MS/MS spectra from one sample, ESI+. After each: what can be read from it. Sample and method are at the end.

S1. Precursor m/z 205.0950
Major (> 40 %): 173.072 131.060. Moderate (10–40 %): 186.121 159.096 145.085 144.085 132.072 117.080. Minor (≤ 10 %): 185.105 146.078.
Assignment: C11H13N2O2+; most likely C11H12N2O2 as [M+H]+. No structure assigned. It comes off at 1.3 min.
Fragment ions: 173.072 = C10H9N2O+ (CH4O lost) | 131.060 = C8H7N2+ (C3H6O2 lost)

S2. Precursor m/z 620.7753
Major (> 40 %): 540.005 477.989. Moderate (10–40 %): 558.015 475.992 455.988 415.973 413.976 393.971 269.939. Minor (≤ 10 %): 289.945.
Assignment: Likely inorganic or metal-containing ion. It comes off at 1.4 min.

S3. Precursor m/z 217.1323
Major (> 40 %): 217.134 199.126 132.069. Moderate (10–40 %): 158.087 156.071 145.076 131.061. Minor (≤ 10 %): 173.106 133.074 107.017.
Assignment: C13H17N2O+; most likely C13H16N2O as [M+H]+. No structure assigned. Class: Benzimidazoles. It comes off at 1.5 min.
Fragment ions: 217.134 = precursor | 173.106 = C11H13N2+ (C2H4O lost) | 145.076 = C9H9N2+ (C4H8O lost) | 131.061 = C8H7N2+ (C5H10O lost)
Ranked candidates for C13H16N2O [M+H]+: 6-(1H-benzimidazol-2-yl)hexanal, O=CCCCCCc1nc2ccccc2[nH]1: 14% | 6-(1H-benzimidazol-2-yl)hexan-2-one, CC(=O)CCCCc1nc2ccccc2[nH]1: 9% | 1-[3-(1H-benzimidazol-2-yl)propyl]cyclopropan-1-ol, OC1(CCCc2nc3ccccc3[nH]2)CC1: 4% | none of these: 73%

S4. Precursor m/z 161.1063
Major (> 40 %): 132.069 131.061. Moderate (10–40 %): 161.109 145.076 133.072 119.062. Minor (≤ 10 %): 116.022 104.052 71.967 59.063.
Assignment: Likely 2-propyl-1H-benzimidazole, CCCc1nc2ccccc2[nH]1 (C10H12N2, [M+H]+). This scan alone may not settle the call. It comes off at 1.6 min.
Fragment ions: 161.109 = precursor | 145.076 = C9H9N2+ (CH4 lost) | 131.061 = C8H7N2+ (C2H6 lost) | 119.062 = C7H7N2+ (C3H6 lost)
Ranked candidates for C10H12N2 [M+H]+: 2-propyl-1H-benzimidazole, CCCc1nc2ccccc2[nH]1: 77% | none of these: 23%

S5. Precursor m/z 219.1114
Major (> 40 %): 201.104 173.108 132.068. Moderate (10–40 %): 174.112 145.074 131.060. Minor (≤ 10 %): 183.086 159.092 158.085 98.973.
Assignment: Tentatively 5-(1H-benzimidazol-2-yl)pentanoic acid, O=C(O)CCCCc1nc2ccccc2[nH]1 (C12H14N2O2, [M+H]+). It comes off at 1.6 min.
Fragment ions: 201.104 = C12H13N2O+ (H2O lost) | 173.108 = C11H13N2+ (CH2O2 lost) | 159.092 = C10H11N2+ (C2H4O2 lost) | 145.074 = C9H9N2+ (C3H6O2 lost) | 131.060 = C8H7N2+ (C4H8O2 lost)
Ranked candidates for C12H14N2O2 [M+H]+: 5-(1H-benzimidazol-2-yl)pentanoic acid, O=C(O)CCCCc1nc2ccccc2[nH]1: 52% | 5-pyrazolo[1,5-a]pyridin-2-ylpentanoic acid, O=C(O)CCCCc1cc2ccccn2n1: 3% | none of these: 45%

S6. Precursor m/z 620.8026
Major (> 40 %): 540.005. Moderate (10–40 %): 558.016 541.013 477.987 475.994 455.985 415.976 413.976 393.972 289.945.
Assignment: Likely inorganic or metal-containing ion. It comes off at 1.8 min.

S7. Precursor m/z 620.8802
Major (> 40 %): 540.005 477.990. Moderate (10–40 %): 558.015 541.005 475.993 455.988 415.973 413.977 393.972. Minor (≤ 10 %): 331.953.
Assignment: Likely inorganic or metal-containing ion. It comes off at 1.8 min.

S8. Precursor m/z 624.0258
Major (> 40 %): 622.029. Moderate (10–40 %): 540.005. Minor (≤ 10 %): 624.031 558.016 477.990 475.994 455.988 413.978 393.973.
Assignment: Likely inorganic or metal-containing ion. This scan alone may not settle the call. It comes off at 2.1 min.

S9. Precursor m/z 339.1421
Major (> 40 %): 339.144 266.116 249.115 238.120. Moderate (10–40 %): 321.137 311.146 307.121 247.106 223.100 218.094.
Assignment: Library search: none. Ranked ion formulas (unconfirmed): C18H19N4O3+, score 0.08. Mass differences fit CO to 311.146. It comes off at 2.3 min.

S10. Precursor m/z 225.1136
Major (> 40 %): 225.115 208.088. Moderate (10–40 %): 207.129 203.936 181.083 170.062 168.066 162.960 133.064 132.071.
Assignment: Tentative composition C13H13N4+. This scan alone may not settle the call. It comes off at 2.5 min.

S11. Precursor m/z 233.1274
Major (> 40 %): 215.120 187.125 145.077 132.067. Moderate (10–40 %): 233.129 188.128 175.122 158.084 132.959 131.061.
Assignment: Tentatively Pirmagrel, O=C(O)CCCCCc1cccc2cncn12 or a related isomer (C13H16N2O2, [M+H]+). It comes off at 2.6 min.
Fragment ions: 233.129 = precursor | 215.120 = C13H15N2O+ (H2O lost) | 187.125 = C12H15N2+ (CH2O2 lost) | 175.122 = C11H15N2+ (C2H2O2 lost) | 145.077 = C9H9N2+ (C4H8O2 lost) | 131.061 = C8H7N2+
Ranked candidates for C13H16N2O2 [M+H]+: Pirmagrel, O=C(O)CCCCCc1cccc2cncn12: 47% | none of these: 53%

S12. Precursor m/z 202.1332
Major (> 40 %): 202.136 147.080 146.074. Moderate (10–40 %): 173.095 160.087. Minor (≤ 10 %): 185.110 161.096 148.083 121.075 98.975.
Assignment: C12H16N3+; most likely C12H15N3 as [M+H]+. No structure assigned. This scan alone may not settle the call. It comes off at 2.7 min.
Fragment ions: 202.136 = precursor | 160.087 = C9H10N3+ (C3H6 lost) | 121.075 = C7H9N2+ (C5H7N lost)

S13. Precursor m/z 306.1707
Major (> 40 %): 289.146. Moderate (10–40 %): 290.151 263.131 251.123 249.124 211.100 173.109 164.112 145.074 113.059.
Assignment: C18H20N5+; most likely C18H19N5 as [M+H]+. No structure assigned. This scan alone may not settle the call. It comes off at 2.7 min.
Fragment ions: 289.146 = C18H17N4+ (NH3 lost) | 263.131 = C16H15N4+ (C2H5N lost) | 211.100 = C12H11N4+ (C6H9N lost) | 173.109 = C11H13N2+ | 145.074 = C9H9N2+

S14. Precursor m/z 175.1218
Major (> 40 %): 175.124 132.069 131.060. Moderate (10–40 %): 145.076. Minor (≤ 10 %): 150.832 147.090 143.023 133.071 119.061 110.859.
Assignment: C11H15N2+; most likely C11H14N2 as [M+H]+. No structure assigned. This scan alone may not settle the call. It comes off at 2.8 min.
Fragment ions: 175.124 = precursor | 147.090 = C9H11N2+ (C2H4 lost) | 145.076 = C9H9N2+ (C2H6 lost) | 131.060 = C8H7N2+ (C3H8 lost) | 119.061 = C7H7N2+ (C4H8 lost)
Ranked candidates for C11H14N2 [M+H]+: 2-Butyl-1H-benzimidazole, CCCCc1nc2ccccc2[nH]1: 39% | none of these: 61%

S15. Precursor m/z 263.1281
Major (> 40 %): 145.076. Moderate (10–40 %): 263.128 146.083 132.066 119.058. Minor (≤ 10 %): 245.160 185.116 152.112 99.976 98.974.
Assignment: Tentative composition C16H15N4+. This scan alone may not settle the call. It comes off at 2.8 min.
Fragment ions: 263.128 = precursor | 145.076 = C9H9N2+
Ranked candidates for C16H14N4 [M+H]+: 2-[2-(1H-benzimidazol-2-yl)ethyl]-1H-benzimidazole, c1ccc2[nH]c(CCc3nc4ccccc4[nH]3)nc2c1: 27% | none of these: 73%

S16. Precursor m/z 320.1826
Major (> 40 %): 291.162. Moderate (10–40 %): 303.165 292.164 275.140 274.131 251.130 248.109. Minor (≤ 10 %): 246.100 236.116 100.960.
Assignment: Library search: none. Ranked ion formulas (unconfirmed): C18H26NO4+, score 0.38. It comes off at 2.9 min.

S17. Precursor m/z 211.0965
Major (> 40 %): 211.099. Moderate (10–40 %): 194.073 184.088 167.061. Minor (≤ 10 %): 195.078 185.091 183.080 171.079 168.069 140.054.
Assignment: Tentatively 2,3-Phenazinediamine, Nc1cc2nc3ccccc3nc2cc1N or a related isomer (C12H10N4, [M+H]+). Class: Diazanaphthalenes. It comes off at 2.9 min.
Fragment ions: 211.099 = precursor | 194.073 = C12H8N3+ (NH3 lost) | 184.088 = C11H10N3+ (HCN lost) | 167.061 = C11H7N2+ (CH4N2 lost)
Ranked candidates for C12H10N4 [M+H]+: 2,3-Phenazinediamine, Nc1cc2nc3ccccc3nc2cc1N: 47% | phenazine-2,8-diamine, Nc1ccc2nc3ccc(N)cc3nc2c1: 5% | phenazine-2,7-diamine, Nc1ccc2nc3cc(N)ccc3nc2c1: 5% | phenazine-1,3-diamine, Nc1cc(N)c2nc3ccccc3nc2c1: 3% | none of these: 40%

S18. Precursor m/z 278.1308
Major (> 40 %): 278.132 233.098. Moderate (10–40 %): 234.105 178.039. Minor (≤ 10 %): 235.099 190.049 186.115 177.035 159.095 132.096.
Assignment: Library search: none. Ranked ion formulas (unconfirmed): C14H20N3OS+, score 0.36. It comes off at 3.0 min.

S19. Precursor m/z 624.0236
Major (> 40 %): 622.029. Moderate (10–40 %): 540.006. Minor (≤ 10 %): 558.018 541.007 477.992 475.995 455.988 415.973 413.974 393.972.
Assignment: Likely inorganic or metal-containing ion. This scan alone may not settle the call. It comes off at 3.1 min.

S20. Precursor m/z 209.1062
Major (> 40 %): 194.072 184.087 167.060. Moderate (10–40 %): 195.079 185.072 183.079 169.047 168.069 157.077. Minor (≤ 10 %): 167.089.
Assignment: Likely calcium adduct ion: CaC8H20NONa+. It comes off at 3.2 min.

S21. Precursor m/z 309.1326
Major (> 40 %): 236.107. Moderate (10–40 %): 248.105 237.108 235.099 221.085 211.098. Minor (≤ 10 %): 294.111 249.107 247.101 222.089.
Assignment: Likely nickel adduct ion: NiC16H27O2+. It comes off at 3.2 min.

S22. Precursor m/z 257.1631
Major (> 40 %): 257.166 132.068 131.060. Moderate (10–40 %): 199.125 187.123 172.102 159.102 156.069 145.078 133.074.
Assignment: Tentative composition C16H21N2O+. It comes off at 3.2 min.
Fragment ions: 257.166 = precursor | 199.125 = C13H15N2+ (C3H6O lost) | 187.123 = C12H15N2+ (C4H6O lost) | 145.078 = C9H9N2+ | 131.060 = C8H7N2+

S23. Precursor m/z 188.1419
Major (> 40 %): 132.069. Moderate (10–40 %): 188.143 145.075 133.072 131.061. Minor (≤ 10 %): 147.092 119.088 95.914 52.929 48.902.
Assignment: Tentative composition C13H18N+. This scan alone may not settle the call. Some main peaks are unassigned, so the spectrum may be mixed. It comes off at 3.3 min.

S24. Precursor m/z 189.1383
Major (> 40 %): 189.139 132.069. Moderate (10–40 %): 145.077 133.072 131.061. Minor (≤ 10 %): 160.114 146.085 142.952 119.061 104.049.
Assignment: Tentatively 2-pentyl-1H-benzimidazole, CCCCCc1nc2ccccc2[nH]1 or a related isomer (C12H16N2, [M+H]+). It comes off at 3.3 min.
Fragment ions: 189.139 = precursor | 145.077 = C9H9N2+ (C3H8 lost) | 131.061 = C8H7N2+ (C4H10 lost) | 119.061 = C7H7N2+ (C5H10 lost) | 104.049 = C7H6N+ (C5H11N lost)
Ranked candidates for C12H16N2 [M+H]+: 2-pentyl-1H-benzimidazole, CCCCCc1nc2ccccc2[nH]1: 30% | 2-(3-methylbutyl)-1H-benzimidazole, CC(C)CCc1nc2ccccc2[nH]1: 6% | none of these: 64%

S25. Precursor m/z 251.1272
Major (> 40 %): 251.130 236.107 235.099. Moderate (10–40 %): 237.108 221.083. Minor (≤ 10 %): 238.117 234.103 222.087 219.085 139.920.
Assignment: C15H15N4+; most likely C15H14N4 as [M+H]+. No structure assigned. This scan alone may not settle the call. It comes off at 3.3 min.
Fragment ions: 251.130 = precursor | 235.099 = C14H11N4+ (CH4 lost) | 234.103 = C15H12N3+ (NH3 lost) | 221.083 = C13H9N4+ (C2H6 lost)

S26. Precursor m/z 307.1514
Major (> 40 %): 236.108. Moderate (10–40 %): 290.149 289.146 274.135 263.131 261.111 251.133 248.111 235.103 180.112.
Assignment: Tentative composition C17H23O5+. The call may need more than this one scan. Some main peaks are unassigned, so the spectrum may be mixed. It comes off at 3.3 min.

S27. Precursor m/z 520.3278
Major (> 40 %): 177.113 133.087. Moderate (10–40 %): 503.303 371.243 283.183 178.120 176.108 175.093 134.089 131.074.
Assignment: Likely undecaethylene glycol, OCCOCCOCCOCCOCCOCCOCCOCCOCCOCCOCCO (C22H46O12, [M+NH4]+). It comes off at 3.4 min.
Fragment ions: 503.303 = C22H47O12+ (NH3 lost) | 371.243 = C20H35O6+ | 177.113 = C8H17O4+ from *CCOCCOCCOCCO | 176.108 = C11H14NO+ | 133.087 = C6H13O3+ from *CCOCCOCCO
Ranked candidates for C22H46O12 [M+NH4]+: undecaethylene glycol, OCCOCCOCCOCCOCCOCCOCCOCCOCCOCCOCCO: 71% | none of these: 29%

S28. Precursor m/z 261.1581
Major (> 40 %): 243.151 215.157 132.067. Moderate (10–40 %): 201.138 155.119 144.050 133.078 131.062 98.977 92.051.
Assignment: C15H21N2O2+; most likely C15H20N2O2 as [M+H]+. No structure assigned. It comes off at 3.4 min.
Fragment ions: 243.151 = C15H19N2O+ (H2O lost) | 201.138 = C13H17N2+ (C2H4O2 lost) | 155.119 = C8H15N2O+ | 131.062 = C8H7N2+ | 92.051 = C6H6N+
Ranked candidates for C15H20N2O2 [M+H]+: 8-imidazo[1,5-a]pyridin-5-yloctanoic acid, O=C(O)CCCCCCCc1cccc2cncn12: 6% | 8-(1H-benzimidazol-2-yl)-1-hydroxyoctan-2-one, O=C(CO)CCCCCCc1nc2ccccc2[nH]1: 6% | none of these: 88%

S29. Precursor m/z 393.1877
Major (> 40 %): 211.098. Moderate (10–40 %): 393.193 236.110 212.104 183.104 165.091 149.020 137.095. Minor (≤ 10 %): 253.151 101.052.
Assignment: Tentative composition C21H29O7+. It comes off at 3.4 min.
Fragment ions: 393.193 = precursor | 211.098 = C11H15O4+ | 165.091 = C10H13O2+ | 137.095 = C9H13O+

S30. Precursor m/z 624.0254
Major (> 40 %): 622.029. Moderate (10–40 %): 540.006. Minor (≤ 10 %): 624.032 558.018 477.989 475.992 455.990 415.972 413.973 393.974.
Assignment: Likely inorganic or metal-containing ion. This scan alone may not settle the call. It comes off at 3.6 min.

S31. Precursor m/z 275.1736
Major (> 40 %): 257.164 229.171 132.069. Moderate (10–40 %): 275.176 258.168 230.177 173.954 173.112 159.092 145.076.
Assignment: Tentatively 9-(1H-benzimidazol-2-yl)nonanoic acid, O=C(O)CCCCCCCCc1nc2ccccc2[nH]1 (C16H22N2O2, [M+H]+). It comes off at 3.7 min.
Fragment ions: 275.176 = precursor | 257.164 = C16H21N2O+ (H2O lost) | 229.171 = C15H21N2+ (CH2O2 lost) | 159.092 = C10H11N2+ | 145.076 = C9H9N2+
Ranked candidates for C16H22N2O2 [M+H]+: 9-(1H-benzimidazol-2-yl)nonanoic acid, O=C(O)CCCCCCCCc1nc2ccccc2[nH]1: 68% | none of these: 32%

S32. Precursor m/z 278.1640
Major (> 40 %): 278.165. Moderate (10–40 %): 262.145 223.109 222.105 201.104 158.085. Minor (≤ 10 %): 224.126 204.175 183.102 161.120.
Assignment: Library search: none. Formula: undetermined. It comes off at 3.8 min.

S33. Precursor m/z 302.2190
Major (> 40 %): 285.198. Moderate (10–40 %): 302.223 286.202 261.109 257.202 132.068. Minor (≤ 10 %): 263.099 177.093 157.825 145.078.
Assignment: C18H28N3O+; most likely C18H27N3O as [M+H]+. No structure assigned. This scan alone may not settle the call. It comes off at 3.8 min.
Fragment ions: 302.223 = precursor | 285.198 = C18H25N2O+ (NH3 lost) | 257.202 = C17H25N2+ (CH3NO lost)
Ranked candidates for C18H27N3O [M+H]+: NC(=O)CCCCCCCCCCc1nc2ccccc2[nH]1 (in silico): 17% | none of these: 83%

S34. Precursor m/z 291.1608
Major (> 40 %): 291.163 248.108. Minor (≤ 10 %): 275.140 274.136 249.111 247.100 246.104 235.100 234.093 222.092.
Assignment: C18H19N4+; most likely C18H18N4 as [M+H]+. No structure assigned. It comes off at 3.9 min.
Fragment ions: 291.163 = precursor | 274.136 = C18H16N3+ (NH3 lost) | 247.100 = C15H11N4+ (C3H8 lost) | 235.100 = C14H11N4+ (C4H8 lost)
Ranked candidates for C18H18N4 [M+H]+: spiro[1,3-dihydroimidazo[4,5-b]phenazine-2,1'-cyclohexane], c1ccc2nc3cc4c(cc3nc2c1)NC1(CCCCC1)N4: 23% | none of these: 77%

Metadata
Acquired on: impact
Preparation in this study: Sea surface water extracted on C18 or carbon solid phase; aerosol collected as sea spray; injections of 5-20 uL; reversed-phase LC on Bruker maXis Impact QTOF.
Run details: method: injection 20 uL; material: sea surface water; extract: carbon solid-phase filter
Data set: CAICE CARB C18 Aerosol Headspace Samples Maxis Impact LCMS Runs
Tags: CAICE
Repository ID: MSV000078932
